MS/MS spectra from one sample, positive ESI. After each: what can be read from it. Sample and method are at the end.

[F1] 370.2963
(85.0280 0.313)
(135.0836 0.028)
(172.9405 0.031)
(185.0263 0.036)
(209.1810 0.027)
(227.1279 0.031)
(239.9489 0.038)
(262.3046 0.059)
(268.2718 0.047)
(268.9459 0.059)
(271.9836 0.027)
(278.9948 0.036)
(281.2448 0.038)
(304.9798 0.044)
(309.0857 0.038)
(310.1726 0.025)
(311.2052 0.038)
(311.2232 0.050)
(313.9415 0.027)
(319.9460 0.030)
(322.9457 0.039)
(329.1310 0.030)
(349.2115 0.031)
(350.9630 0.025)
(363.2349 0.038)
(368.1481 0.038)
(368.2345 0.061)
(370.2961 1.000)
Best ion formula, uncertain: C21H40NO4+. It comes off at 445 s.

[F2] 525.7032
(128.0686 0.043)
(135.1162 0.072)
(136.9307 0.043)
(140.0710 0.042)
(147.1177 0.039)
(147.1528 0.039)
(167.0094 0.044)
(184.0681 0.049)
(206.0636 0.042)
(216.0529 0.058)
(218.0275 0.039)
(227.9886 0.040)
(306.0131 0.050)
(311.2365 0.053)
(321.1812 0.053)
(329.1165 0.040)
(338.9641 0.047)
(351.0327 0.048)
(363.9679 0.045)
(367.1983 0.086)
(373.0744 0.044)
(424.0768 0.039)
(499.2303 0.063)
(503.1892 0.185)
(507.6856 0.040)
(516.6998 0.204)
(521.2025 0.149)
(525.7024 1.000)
By mass alone: 147.1177 C11H15+, 140.0710 C7H10NO2+, 135.1162 C10H15+. It comes off at 448 s.

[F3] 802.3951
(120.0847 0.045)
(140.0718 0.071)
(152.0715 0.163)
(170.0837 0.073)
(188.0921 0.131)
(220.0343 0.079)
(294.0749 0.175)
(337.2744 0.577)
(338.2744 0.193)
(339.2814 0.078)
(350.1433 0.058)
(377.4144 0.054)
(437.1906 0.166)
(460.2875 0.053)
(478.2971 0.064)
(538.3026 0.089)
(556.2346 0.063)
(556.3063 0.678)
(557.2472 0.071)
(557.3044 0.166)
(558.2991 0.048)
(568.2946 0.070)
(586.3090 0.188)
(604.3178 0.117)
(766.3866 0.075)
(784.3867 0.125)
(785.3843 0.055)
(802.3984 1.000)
Losses from the precursor: H2O to 784.3867. By mass alone: 152.0715 C8H10NO2+. It comes off at 453 s.

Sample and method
Organism or sample type: Mus musculus
Acquired on: maXis
Sample: material: fetal liver; treatment: poly I:C, no Streptococcus
Dataset: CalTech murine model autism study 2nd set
